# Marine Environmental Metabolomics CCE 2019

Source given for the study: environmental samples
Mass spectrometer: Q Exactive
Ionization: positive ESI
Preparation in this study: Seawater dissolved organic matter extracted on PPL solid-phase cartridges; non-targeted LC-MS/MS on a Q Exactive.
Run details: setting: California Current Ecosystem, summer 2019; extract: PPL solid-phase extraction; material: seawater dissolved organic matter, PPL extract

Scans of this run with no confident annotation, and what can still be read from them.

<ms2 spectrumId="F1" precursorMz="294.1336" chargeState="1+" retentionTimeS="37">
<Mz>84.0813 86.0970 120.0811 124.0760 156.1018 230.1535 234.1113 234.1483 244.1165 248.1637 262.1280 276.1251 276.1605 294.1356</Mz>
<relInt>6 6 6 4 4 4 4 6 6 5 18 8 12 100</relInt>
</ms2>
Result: Best ion formula, uncertain: C15H20NO5+. Another ion of the same compound would help confirm this.

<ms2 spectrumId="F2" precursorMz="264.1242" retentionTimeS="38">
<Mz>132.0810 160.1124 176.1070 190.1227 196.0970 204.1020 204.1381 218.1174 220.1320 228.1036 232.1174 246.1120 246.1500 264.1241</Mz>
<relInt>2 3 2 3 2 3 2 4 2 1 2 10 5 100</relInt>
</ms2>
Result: Ion formula C14H18NO4+; adduct and structure open.

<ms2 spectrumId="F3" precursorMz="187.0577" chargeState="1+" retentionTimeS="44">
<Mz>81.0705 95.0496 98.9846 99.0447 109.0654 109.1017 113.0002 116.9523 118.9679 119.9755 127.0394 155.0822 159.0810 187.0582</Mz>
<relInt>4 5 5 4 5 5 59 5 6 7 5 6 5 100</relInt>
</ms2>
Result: Likely formula C6H12O5 ([M+Na]+, ion C6H12NaO5+).

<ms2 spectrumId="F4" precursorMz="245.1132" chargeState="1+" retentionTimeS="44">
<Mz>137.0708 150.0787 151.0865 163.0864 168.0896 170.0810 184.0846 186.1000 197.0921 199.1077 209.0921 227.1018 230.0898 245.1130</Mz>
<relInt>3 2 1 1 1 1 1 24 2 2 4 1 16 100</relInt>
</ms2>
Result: Likely Palythine, COC1=C(NCC(=O)O)CC(O)(CO)CC1=N (C10H16N2O5, [M+H]+). Class: Carboxylic acids and derivatives. Estimated probability 0.79.
Possible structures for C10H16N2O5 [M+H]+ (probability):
- Palythine, COC1=C(NCC(=O)O)CC(O)(CO)CC1=N 0.79
- not listed 0.21
Annotated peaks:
- m/z 137.0708 C7H9N2O+
- m/z 151.0865 C8H11N2O+ loss of C2H6O4
- m/z 197.0921 C9H13N2O3+ loss of CH4O2
- m/z 199.1077 C9H15N2O3+ loss of CH2O2
- m/z 209.0921 C10H13N2O3+ loss of 2 H2O
- m/z 230.0898 C9H14N2O5+•
- m/z 245.1130 C10H17N2O5+ (precursor)

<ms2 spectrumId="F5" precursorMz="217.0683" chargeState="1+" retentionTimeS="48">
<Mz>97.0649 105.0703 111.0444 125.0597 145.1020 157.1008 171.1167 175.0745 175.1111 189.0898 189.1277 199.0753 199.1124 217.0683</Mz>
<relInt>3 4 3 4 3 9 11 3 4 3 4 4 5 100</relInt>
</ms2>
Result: Best ion formula, uncertain: C7H14NaO6+. This scan alone may not settle the call.

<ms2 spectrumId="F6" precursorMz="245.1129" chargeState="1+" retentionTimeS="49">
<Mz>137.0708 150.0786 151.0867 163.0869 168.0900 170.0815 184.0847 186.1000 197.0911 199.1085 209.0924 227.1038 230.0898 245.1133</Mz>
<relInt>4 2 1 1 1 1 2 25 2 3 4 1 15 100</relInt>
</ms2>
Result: Likely Palythine, COC1=C(NCC(=O)O)CC(O)(CO)CC1=N (C10H16N2O5, [M+H]+). Class: Carboxylic acids and derivatives. Estimated probability 0.79.
Possible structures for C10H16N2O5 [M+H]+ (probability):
- Palythine, COC1=C(NCC(=O)O)CC(O)(CO)CC1=N 0.79
- not listed 0.21
Annotated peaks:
- m/z 137.0708 C7H9N2O+
- m/z 151.0867 C8H11N2O+ loss of C2H6O4
- m/z 199.1085 C9H15N2O3+ loss of CH2O2
- m/z 209.0924 C10H13N2O3+ loss of 2 H2O
- m/z 227.1038 C10H15N2O4+ loss of H2O
- m/z 230.0898 C9H14N2O5+•
- m/z 245.1133 C10H17N2O5+ (precursor)

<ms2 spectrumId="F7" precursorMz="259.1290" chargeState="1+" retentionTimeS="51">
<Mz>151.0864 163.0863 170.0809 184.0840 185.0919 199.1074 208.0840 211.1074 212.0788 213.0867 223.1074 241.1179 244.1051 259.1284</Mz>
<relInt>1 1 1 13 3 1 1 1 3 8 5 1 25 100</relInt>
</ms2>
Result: Likely formula C11H18N2O5 ([M+H]+, ion C11H19N2O5+). Estimated probability 1.00.
Possible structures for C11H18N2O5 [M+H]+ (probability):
- aplysiapalythine C, CN=C1CC(O)(CO)CC(NCC(=O)O)=C1OC 0.29
- COC1=C(NC=C(O)CO)CC(O)(CO)CC1=N (in silico) 0.06
- not listed 0.65
Annotated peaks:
- m/z 151.0864 C8H11N2O+
- m/z 163.0863 C9H11N2O+ loss of C2H8O4
- m/z 170.0809 C8H12NO3+ loss of C3H7NO2
- m/z 184.0840 C8H12N2O3+•
- m/z 185.0919 C8H13N2O3+ loss of C3H6O2
- m/z 199.1074 C9H15N2O3+ loss of C2H4O2
- m/z 211.1074 C10H15N2O3+ loss of CH4O2
- m/z 213.0867 C9H13N2O4+ loss of C2H6O
- m/z 223.1074 C11H15N2O3+ loss of 2 H2O
- m/z 259.1284 C11H19N2O5+ (precursor)

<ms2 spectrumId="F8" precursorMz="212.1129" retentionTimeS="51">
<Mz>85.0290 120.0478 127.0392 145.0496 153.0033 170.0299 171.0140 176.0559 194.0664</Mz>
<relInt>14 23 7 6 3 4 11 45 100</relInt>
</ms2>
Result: Ion formula C7H18NO6+; adduct and structure open. This scan alone may not settle the call. Some main peaks are unassigned, so the spectrum may be mixed.

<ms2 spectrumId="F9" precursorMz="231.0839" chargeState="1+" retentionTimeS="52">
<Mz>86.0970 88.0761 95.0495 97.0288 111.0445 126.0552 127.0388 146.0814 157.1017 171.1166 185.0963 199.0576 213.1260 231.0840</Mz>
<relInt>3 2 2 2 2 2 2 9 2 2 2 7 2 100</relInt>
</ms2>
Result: Precursor loses CH4O to 199.0576. Small ions: 157.1017 C12H13+, 126.0552 C6H8NO2+, 95.0495 C6H7O+, 88.0761 C4H10NO+.

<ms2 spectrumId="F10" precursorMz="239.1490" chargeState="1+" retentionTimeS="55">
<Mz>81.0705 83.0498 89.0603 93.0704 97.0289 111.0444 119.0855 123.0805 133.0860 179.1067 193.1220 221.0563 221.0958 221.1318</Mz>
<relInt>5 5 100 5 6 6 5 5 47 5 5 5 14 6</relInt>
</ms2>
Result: Ranked ion formulas (unconfirmed): C10H23O6+ (60% of fragment height). The first would be C10H22O6 as [M+H]+. If C10H23O6+: fragment formulas: 123.0805 C8H11O+, 119.0855 C9H11+, 111.0444 C6H7O2+, 97.0289 C5H5O2+, 93.0704 C7H9+, 89.0603 C4H9O2+, 83.0498 C5H7O+, 81.0705 C6H9+.

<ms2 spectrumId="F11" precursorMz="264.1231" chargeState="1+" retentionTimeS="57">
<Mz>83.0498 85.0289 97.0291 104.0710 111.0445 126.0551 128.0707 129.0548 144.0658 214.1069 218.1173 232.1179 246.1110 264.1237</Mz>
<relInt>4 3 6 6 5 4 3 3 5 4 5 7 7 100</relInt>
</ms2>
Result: Likely formula C14H17NO4 ([M+H]+, ion C14H18NO4+). This scan alone may not settle the call. Estimated probability 0.74.
Annotated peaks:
- m/z 83.0498 C5H7O+
- m/z 85.0289 C4H5O2+
- m/z 97.0291 C5H5O2+
- m/z 104.0710 C4H10NO2+
- m/z 111.0445 C6H7O2+
- m/z 126.0551 C6H8NO2+
- m/z 128.0707 C6H10NO2+
- m/z 129.0548 C6H9O3+
- m/z 144.0658 C6H10NO3+
- m/z 218.1173 C13H16NO2+ loss of CH2O2
- m/z 264.1237 C14H18NO4+ (precursor)

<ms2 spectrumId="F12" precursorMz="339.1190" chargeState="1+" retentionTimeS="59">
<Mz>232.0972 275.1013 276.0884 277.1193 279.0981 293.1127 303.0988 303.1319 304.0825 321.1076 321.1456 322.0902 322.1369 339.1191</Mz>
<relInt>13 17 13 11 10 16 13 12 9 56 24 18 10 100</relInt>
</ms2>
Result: Ion formula C15H19N2O7+; adduct and structure open. Estimated probability 0.95.
Annotated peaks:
- m/z 232.0972 C13H14NO3+
- m/z 275.1013 C11H17NO7+•
- m/z 276.0884 C14H14NO5+ loss of CH5NO2
- m/z 277.1193 C14H17N2O4+ loss of CH2O3
- m/z 279.0981 C13H15N2O5+ loss of C2H4O2
- m/z 303.0988 C15H15N2O5+ loss of 2 H2O
- m/z 304.0825 C15H14NO6+ loss of H2O + NH3
- m/z 339.1191 C15H19N2O7+ (precursor)

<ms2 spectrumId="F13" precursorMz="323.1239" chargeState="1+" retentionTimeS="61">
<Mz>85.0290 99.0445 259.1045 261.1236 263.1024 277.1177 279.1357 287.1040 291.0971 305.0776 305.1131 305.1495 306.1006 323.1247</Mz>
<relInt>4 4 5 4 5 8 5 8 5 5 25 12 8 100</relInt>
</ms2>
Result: Ion formula C15H19N2O6+; adduct and structure open.

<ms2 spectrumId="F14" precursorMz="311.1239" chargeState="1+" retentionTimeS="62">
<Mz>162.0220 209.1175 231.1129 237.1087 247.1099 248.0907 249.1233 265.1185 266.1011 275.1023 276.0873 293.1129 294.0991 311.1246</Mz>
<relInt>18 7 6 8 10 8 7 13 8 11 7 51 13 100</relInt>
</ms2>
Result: Likely formula C14H18N2O6 ([M+H]+, ion C14H19N2O6+).

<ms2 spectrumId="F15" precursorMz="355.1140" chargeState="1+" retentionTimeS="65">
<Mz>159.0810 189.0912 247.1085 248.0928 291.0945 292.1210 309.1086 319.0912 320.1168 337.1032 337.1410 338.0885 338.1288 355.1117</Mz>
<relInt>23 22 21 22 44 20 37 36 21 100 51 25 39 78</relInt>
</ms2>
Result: Likely formula C15H18N2O8 ([M+H]+, ion C15H19N2O8+). This scan alone may not settle the call. Estimated probability 0.74.
Annotated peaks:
- m/z 159.0810 C11H11O+
- m/z 189.0912 C12H13O2+
- m/z 247.1085 C13H15N2O3+
- m/z 248.0928 C13H14NO4+
- m/z 309.1086 C14H17N2O6+ loss of CH2O2
- m/z 337.1032 C15H17N2O7+ loss of H2O
- m/z 338.0885 C15H16NO8+ loss of NH3
- m/z 355.1117 C15H19N2O8+ (precursor)

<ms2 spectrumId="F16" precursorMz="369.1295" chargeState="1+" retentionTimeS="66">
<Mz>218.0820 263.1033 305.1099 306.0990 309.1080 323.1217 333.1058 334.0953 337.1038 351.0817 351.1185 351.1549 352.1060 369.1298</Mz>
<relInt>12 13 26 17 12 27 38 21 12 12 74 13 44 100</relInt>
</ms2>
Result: Ion formula C16H21N2O8+; adduct and structure open.

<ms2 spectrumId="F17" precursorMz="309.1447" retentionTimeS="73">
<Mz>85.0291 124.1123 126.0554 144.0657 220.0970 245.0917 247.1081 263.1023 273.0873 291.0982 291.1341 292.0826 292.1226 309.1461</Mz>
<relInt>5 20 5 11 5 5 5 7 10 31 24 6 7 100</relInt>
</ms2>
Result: Likely formula C15H20N2O5 ([M+H]+, ion C15H21N2O5+). This scan alone may not settle the call. Estimated probability 0.73.
Annotated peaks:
- m/z 85.0291 C4H5O2+
- m/z 124.1123 C8H14N+
- m/z 126.0554 C6H8NO2+
- m/z 144.0657 C6H10NO3+
- m/z 220.0970 C12H14NO3+ loss of C3H7NO2
- m/z 247.1081 C13H15N2O3+ loss of C2H6O2
- m/z 291.1341 C15H19N2O4+ loss of H2O
- m/z 309.1461 C15H21N2O5+ (precursor)

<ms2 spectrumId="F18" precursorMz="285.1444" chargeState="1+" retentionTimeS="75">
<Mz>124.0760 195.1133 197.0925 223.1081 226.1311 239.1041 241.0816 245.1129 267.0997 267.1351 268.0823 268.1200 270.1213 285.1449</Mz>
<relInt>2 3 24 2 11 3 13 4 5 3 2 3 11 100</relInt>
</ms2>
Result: Likely formula C13H20N2O5 ([M+H]+, ion C13H21N2O5+). Class: Carboxylic acids and derivatives. Estimated probability 0.84.
Possible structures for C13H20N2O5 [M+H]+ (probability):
- Palythene, CC=CNC1=C(OC)C(=NCC(=O)O)CC(O)(CO)C1 0.47
- not listed 0.53
Annotated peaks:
- m/z 124.0760 C7H10NO+
- m/z 195.1133 C10H15N2O2+ loss of C3H6O3
- m/z 197.0925 C9H13N2O3+ loss of C4H8O2
- m/z 223.1081 C11H15N2O3+ loss of C2H6O2
- m/z 226.1311 C11H18N2O3+•
- m/z 239.1041 C11H15N2O4+ loss of C2H6O
- m/z 267.1351 C13H19N2O4+ loss of H2O
- m/z 270.1213 C12H18N2O5+•
- m/z 285.1449 C13H21N2O5+ (precursor)

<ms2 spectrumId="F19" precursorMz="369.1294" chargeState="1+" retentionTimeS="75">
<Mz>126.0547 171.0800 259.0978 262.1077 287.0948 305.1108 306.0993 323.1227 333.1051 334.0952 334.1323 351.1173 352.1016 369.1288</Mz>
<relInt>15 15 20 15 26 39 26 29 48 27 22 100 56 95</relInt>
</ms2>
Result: Ion formula C16H21N2O8+; adduct and structure open. This scan alone may not settle the call.

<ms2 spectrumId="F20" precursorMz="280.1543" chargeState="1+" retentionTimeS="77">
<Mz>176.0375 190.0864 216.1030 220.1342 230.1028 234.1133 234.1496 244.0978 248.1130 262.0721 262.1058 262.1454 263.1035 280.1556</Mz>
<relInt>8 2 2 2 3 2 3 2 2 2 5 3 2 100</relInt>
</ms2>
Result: Best ion formula, uncertain: C15H22NO4+.

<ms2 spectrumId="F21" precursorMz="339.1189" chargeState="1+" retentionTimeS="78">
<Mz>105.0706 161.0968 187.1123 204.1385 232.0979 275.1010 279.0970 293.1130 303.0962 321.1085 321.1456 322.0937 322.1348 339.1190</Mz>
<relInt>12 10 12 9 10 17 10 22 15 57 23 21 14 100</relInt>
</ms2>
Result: Best ion formula, uncertain: C15H19N2O7+. Estimated probability 0.53.
Annotated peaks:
- m/z 105.0706 C8H9+
- m/z 161.0968 C11H13O+
- m/z 187.1123 C13H15O+
- m/z 204.1385 C13H18NO+
- m/z 232.0979 C13H14NO3+
- m/z 275.1010 C11H17NO7+•
- m/z 321.1085 C15H17N2O6+ loss of H2O
- m/z 322.0937 C15H16NO7+ loss of NH3
- m/z 339.1190 C15H19N2O7+ (precursor)

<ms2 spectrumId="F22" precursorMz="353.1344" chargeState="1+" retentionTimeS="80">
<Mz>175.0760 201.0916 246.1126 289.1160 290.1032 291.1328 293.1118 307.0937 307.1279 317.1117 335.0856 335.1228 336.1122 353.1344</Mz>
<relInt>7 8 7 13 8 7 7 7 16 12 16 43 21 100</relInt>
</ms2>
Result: Best ion formula, uncertain: C16H21N2O7+.

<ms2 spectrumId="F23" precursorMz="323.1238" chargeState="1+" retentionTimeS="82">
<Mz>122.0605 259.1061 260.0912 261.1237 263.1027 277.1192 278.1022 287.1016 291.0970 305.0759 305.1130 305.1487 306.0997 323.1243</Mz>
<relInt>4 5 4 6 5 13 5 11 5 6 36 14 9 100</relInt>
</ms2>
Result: Ion formula C15H19N2O6+; adduct and structure open.

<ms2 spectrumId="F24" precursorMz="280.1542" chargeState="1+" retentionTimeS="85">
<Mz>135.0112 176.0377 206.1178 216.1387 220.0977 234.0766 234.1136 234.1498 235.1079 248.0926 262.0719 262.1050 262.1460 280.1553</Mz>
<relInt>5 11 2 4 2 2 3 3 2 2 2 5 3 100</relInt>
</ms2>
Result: Best ion formula, uncertain: C15H22NO4+.

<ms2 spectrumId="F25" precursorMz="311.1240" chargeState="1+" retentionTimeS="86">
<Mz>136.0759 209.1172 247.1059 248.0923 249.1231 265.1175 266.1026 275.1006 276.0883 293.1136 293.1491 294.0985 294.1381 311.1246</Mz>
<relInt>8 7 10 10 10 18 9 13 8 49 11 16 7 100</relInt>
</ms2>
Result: Likely formula C14H18N2O6 ([M+H]+, ion C14H19N2O6+). Estimated probability 0.85.
Annotated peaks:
- m/z 136.0759 C8H10NO+
- m/z 209.1172 C12H17O3+
- m/z 248.0923 C13H14NO4+ loss of CH5NO2
- m/z 266.1026 C13H16NO5+ loss of CH3NO
- m/z 276.0883 C14H14NO5+ loss of H2O + NH3
- m/z 293.1136 C14H17N2O5+ loss of H2O
- m/z 294.0985 C14H16NO6+ loss of NH3
- m/z 311.1246 C14H19N2O6+ (precursor)

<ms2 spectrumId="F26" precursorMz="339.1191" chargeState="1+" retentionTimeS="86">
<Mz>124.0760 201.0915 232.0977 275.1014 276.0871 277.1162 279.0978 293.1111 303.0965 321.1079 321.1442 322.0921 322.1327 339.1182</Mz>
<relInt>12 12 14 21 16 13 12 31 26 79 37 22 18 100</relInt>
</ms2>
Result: Best ion formula, uncertain: C15H19N2O7+.

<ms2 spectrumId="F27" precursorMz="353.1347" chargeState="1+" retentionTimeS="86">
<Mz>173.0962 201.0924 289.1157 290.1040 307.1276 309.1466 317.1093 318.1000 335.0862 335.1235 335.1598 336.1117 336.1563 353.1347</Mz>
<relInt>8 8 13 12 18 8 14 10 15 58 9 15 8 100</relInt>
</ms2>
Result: Ion formula C16H21N2O7+; adduct and structure open. This scan alone may not settle the call.

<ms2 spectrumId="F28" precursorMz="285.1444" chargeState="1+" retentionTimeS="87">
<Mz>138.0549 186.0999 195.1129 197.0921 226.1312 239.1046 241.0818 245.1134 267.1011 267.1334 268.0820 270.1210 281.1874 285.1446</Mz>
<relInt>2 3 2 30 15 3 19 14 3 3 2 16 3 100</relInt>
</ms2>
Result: Likely formula C13H20N2O5 ([M+H]+, ion C13H21N2O5+). Class: Carboxylic acids and derivatives. Estimated probability 0.88.
Possible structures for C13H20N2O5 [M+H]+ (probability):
- Palythene, CC=CNC1=C(OC)C(=NCC(=O)O)CC(O)(CO)C1 0.49
- not listed 0.51
Annotated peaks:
- m/z 138.0549 C7H8NO2+
- m/z 195.1129 C10H15N2O2+ loss of C3H6O3
- m/z 197.0921 C9H13N2O3+ loss of C4H8O2
- m/z 226.1312 C11H18N2O3+•
- m/z 241.0818 C10H13N2O5+ loss of C3H8
- m/z 245.1134 C10H17N2O5+ loss of C3H4
- m/z 270.1210 C12H18N2O5+•
- m/z 285.1446 C13H21N2O5+ (precursor)

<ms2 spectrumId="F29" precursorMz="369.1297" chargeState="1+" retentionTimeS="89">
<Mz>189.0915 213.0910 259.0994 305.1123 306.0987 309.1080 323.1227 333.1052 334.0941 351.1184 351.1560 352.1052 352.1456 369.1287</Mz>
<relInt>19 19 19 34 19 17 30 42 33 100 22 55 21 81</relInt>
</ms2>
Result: Ion formula C16H21N2O8+; adduct and structure open. This scan alone may not settle the call.
